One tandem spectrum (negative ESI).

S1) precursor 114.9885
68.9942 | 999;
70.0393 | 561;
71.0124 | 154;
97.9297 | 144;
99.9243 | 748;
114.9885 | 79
Likely inorganic or metal-containing ion. This scan alone may not settle the call. Confidence 0.78. The spectrum may be mixed. Observed at 28.9 min. Collision energy 21.5.

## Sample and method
Organism: Solanum lycopersicum
Mass spectrometer: Thermo Q Exactive Plus Orbitrap
Study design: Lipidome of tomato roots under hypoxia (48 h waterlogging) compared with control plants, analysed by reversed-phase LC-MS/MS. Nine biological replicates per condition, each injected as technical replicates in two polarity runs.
Treatment: hypoxia (48 h waterlogging)
Method: C30 reversed phase, negative mode
Strain: Moneymaker
Extract: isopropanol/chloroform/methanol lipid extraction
Material: roots
Project: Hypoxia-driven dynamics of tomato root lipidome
